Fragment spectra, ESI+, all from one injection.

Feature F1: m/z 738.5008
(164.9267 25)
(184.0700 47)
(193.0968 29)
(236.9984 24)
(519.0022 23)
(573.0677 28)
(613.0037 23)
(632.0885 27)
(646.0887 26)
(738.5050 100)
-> Ion formula probably C41H73NO8P+. This scan alone may not settle the call. RT = 370 s

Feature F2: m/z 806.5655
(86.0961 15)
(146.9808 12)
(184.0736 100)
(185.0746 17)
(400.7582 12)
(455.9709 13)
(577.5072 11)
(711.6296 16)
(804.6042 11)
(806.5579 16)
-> Probably PC 38:6, C46H80NO8P, as [M+H]+. RT = 479 s.
Peak formulas, by exact mass: 86.0961 = C5H12N+

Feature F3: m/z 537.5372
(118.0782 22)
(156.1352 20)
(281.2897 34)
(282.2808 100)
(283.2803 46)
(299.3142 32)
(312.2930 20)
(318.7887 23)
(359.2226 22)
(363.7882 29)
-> Ion formula probably C34H69N2O2+. This scan alone may not settle the call. Much of the strong signal is not assigned to this ion. RT = 695 s

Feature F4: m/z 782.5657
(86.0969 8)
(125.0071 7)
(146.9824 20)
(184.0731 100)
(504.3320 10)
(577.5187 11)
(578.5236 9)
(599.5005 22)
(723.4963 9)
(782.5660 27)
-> Ion formula probably C42H82NNaO8P+. Likely class: Glycerophospholipids. RT = 602 s.
Peak formulas, by exact mass: 782.5660 = C42H82NNaO8P+ (precursor); 723.4963 = C39H73NaO8P+ (C3H9N lost); 146.9824 = C2H5NaO4P+; 86.0969 = C5H12N+

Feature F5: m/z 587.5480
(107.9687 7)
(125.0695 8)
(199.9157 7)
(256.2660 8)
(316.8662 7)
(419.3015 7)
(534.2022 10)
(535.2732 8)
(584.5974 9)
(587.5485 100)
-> Ion formula probably C36H72N2NaO2+. This ion alone may not settle the call. RT = 614 s

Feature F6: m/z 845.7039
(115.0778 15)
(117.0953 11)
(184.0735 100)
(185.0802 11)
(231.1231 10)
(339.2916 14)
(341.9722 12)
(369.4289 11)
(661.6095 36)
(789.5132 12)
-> Ion formula probably C48H98N2O7P+. This scan alone may not settle the call. RT = 538 s

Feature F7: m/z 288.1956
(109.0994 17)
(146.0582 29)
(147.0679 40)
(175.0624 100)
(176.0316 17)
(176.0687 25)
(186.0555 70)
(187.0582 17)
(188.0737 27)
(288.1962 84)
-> The ion is C18H26NO2+. Much of the strong signal is not assigned to this ion. RT = 684 s

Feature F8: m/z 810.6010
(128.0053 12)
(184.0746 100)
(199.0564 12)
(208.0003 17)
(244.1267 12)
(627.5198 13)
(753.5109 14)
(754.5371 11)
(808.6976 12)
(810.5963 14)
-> Probably PC 38:4, C46H84NO8P, as [M+H]+. RT = 494 s.
Peak formulas, by exact mass: 810.5963 = C46H85NO8P+ (precursor); 754.5371 = C42H77NO8P+ (C4H8 lost); 208.0003 = C5H7NO6P+

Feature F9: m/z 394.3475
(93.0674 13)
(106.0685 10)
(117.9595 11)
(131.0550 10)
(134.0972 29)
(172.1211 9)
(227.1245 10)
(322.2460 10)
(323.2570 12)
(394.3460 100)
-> Ion formula probably C28H44N+. RT = 631 s

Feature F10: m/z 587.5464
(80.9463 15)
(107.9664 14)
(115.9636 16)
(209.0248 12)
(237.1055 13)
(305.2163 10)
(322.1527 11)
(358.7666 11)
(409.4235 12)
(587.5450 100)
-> Ion formula probably C36H72N2NaO2+. This ion alone may not settle the call. RT = 677 s

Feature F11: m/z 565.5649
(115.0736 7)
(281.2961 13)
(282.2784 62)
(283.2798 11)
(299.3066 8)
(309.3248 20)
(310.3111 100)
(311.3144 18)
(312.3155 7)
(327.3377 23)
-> Tentatively N-[2-(hexadecanoylamino)ethyl]octadecanamide, CCCCCCCCCCCCCCCCCC(=O)NCCNC(=O)CCCCCCCCCCCCCCC or a related isomer (C36H72N2O2, [M+H]+). RT = 605 s.
Candidates for C36H72N2O2 [M+H]+, with the chance of each: N-[2-(hexadecanoylamino)ethyl]octadecanamide, CCCCCCCCCCCCCCCCCC(=O)NCCNC(=O)CCCCCCCCCCCCCCC, p=0.70; something else, p=0.30
Peak formulas, by exact mass: 327.3377 = C20H43N2O+; 310.3111 = C20H40NO+; 309.3248 = C20H41N2+; 299.3066 = C18H39N2O+; 282.2784 = C18H36NO+; 281.2961 = C18H37N2+

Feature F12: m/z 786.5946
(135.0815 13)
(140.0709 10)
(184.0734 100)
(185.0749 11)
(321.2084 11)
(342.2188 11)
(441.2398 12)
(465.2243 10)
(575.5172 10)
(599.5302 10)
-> Ion formula probably C44H85NO8P+. This scan alone may not settle the call. RT = 431 s.
Peak formulas, by exact mass: 140.0709 = C7H10NO2+; 135.0815 = C9H11O+

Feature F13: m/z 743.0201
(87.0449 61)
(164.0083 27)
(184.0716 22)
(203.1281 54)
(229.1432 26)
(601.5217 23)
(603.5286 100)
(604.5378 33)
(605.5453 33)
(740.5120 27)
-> Small ions: 87.0449 C4H7O2+. RT = 613 s

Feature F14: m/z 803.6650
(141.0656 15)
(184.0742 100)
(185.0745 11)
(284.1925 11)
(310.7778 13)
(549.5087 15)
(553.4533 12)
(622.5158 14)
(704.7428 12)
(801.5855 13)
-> Ion formula probably C45H92N2O7P+. RT = 482 s.
Peak formulas, by exact mass: 622.5158 = C34H73NO6P+; 549.5087 = C31H70N2O3P+; 141.0656 = C6H9N2O2+

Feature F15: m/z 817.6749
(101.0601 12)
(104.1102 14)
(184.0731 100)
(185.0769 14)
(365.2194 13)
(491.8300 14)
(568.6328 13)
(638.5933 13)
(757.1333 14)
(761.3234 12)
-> Ion formula probably C46H94N2O7P+. This scan alone may not settle the call. RT = 438 s.
Peak formulas, by exact mass: 101.0601 = C5H9O2+

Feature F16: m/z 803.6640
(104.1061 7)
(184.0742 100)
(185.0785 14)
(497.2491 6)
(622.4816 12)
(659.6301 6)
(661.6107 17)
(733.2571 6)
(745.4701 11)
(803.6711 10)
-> Probably SM 40:1;O3, C45H91N2O7P, as [M+H]+. RT = 554 s.
Peak formulas, by exact mass: 803.6711 = C45H92N2O7P+ (precursor); 622.4816 = C33H69NO7P+; 104.1061 = C5H14NO+

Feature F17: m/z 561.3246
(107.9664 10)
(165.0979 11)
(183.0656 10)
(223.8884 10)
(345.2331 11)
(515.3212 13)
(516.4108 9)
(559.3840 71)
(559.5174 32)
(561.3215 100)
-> Neutral losses: CH2O2 to 515.3212. RT = 717 s

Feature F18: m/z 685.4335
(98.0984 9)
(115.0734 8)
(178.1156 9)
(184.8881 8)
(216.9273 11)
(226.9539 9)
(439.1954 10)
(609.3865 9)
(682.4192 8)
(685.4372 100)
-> The ion is C42H63NaO4P+. This ion alone may not settle the call. RT = 771 s

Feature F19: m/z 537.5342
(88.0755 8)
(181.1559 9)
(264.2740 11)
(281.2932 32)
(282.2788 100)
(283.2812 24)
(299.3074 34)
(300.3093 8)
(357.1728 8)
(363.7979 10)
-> Ion formula probably C34H69N2O2+. RT = 661 s.
Candidates for C34H68N2O2 [M+H]+, with the chance of each: N-[2-(hexadecanoylamino)ethyl]hexadecanamide, CCCCCCCCCCCCCCCC(=O)NCCNC(=O)CCCCCCCCCCCCCCC, p=0.32; something else, p=0.68
Peak formulas, by exact mass: 299.3074 = C18H39N2O+; 282.2788 = C18H36NO+; 281.2932 = C18H37N2+; 88.0755 = C4H10NO+

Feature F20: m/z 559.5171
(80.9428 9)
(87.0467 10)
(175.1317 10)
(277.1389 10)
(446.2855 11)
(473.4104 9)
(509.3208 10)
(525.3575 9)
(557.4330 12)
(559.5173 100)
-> The ion is C34H68N2NaO2+. This ion alone may not settle the call. RT = 623 s

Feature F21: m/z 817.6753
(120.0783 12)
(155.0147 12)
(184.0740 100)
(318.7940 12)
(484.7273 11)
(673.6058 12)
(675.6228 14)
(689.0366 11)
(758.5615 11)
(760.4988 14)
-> Ion formula probably C46H94N2O7P+. This scan alone may not settle the call. RT = 469 s

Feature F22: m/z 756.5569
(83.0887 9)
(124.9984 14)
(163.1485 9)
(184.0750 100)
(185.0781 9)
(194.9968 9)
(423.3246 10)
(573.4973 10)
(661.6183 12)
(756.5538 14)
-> Probably PC 34:3, C42H78NO8P, as [M+H]+. RT = 492 s.
Peak formulas, by exact mass: 756.5538 = C42H79NO8P+ (precursor); 423.3246 = C22H48O5P+; 163.1485 = C12H19+

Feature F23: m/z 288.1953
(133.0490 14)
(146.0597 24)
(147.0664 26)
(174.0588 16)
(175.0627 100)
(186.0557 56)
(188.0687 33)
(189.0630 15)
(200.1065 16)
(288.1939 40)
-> The ion is C18H26NO2+. Much of the strong signal is not assigned to this ion. RT = 620 s

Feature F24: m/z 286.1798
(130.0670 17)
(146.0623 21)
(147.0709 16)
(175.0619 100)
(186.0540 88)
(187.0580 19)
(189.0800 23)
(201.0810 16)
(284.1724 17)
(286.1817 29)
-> Ion C18H24NO2+, likely [M+H]+ of C18H23NO2; structure open. RT = 661 s

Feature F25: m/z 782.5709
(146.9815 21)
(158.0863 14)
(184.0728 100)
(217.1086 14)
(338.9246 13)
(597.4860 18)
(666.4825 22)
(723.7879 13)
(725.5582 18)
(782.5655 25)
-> Probably PC 36:4, C44H80NO8P, as [M+H]+. RT = 481 s.
Peak formulas, by exact mass: 782.5655 = C44H81NO8P+ (precursor); 666.4825 = C38H69NO6P+; 217.1086 = C10H17O5+

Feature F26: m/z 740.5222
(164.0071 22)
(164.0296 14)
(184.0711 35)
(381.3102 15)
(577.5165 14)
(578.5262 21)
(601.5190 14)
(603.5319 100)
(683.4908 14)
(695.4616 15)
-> Ion formula probably C41H75NO8P+. Likely class: Glycerophospholipids. RT = 562 s.
Peak formulas, by exact mass: 695.4616 = C39H68O8P+ (C2H7N lost); 603.5319 = C39H71O4+; 601.5190 = C39H69O4+; 577.5165 = C37H69O4+; 381.3102 = C20H46O4P+

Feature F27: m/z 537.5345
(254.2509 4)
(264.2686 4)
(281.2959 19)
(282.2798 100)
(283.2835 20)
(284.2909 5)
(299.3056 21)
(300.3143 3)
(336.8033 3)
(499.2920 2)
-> Tentatively N-[2-(hexadecanoylamino)ethyl]hexadecanamide, CCCCCCCCCCCCCCCC(=O)NCCNC(=O)CCCCCCCCCCCCCCC or a related isomer (C34H68N2O2, [M+H]+). Likely class: Fatty Acyls. RT = 624 s.
Candidates for C34H68N2O2 [M+H]+, with the chance of each: N-[2-(hexadecanoylamino)ethyl]hexadecanamide, CCCCCCCCCCCCCCCC(=O)NCCNC(=O)CCCCCCCCCCCCCCC, p=0.65; something else, p=0.35
Peak formulas, by exact mass: 299.3056 = C18H39N2O+; 282.2798 = C18H36NO+; 281.2959 = C18H37N2+

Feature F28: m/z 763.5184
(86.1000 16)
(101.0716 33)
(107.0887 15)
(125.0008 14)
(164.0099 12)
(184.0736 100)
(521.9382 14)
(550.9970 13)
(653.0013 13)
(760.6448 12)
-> Small ions: 101.0716 C4H9N2O+. RT = 776 s

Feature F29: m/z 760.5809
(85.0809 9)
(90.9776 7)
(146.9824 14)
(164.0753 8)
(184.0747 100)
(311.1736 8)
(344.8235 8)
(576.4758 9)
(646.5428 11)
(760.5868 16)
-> Probably PC 34:1, C42H82NO8P, as [M+H]+. RT = 741 s.
Peak formulas, by exact mass: 760.5868 = C42H83NO8P+ (precursor); 646.5428 = C40H72NO5+; 576.4758 = C32H67NO5P+

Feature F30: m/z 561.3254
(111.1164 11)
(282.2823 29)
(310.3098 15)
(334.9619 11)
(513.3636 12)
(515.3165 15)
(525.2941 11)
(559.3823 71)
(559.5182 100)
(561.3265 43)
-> Neutral losses: CH2O2 to 515.3165. Small ions: 111.1164 C8H15+. RT = 678 s

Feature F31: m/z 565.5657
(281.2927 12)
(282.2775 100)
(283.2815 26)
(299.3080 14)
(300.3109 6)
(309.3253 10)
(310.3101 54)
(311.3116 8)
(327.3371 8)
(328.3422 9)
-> Ion formula probably C36H73N2O2+. RT = 645 s.
Candidates for C36H72N2O2 [M+H]+, with the chance of each: N-[2-(hexadecanoylamino)ethyl]octadecanamide, CCCCCCCCCCCCCCCCCC(=O)NCCNC(=O)CCCCCCCCCCCCCCC, p=0.20; N-[4-(hexadecanoylamino)butyl]hexadecanamide, CCCCCCCCCCCCCCCC(=O)NCCCCNC(=O)CCCCCCCCCCCCCCC, p=0.05; something else, p=0.75
Peak formulas, by exact mass: 327.3371 = C20H43N2O+; 310.3101 = C20H40NO+; 309.3253 = C20H41N2+; 299.3080 = C18H39N2O+; 282.2775 = C18H36NO+

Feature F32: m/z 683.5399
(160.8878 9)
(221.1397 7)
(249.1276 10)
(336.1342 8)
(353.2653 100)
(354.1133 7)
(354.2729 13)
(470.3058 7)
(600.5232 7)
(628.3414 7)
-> Ion formula probably C38H76NaO8+. This scan alone may not settle the call. RT = 505 s.
Peak formulas, by exact mass: 353.2653 = C19H38NaO4+

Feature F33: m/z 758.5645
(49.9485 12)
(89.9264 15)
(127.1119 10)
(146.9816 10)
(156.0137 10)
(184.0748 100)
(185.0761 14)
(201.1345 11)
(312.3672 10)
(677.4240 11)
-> Tentatively the lipid PC 34:2 (C42H80NO8P, [M+H]+). RT = 454 s.
Peak formulas, by exact mass: 127.1119 = C8H15O+

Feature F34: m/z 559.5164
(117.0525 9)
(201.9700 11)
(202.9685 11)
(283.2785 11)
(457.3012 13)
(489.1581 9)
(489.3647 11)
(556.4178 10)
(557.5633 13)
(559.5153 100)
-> Ion formula probably C34H68N2NaO2+. This ion alone may not settle the call. RT = 659 s

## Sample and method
MS platform: maXis
Sample: run type: blank
Study: CF Strains ASM Media
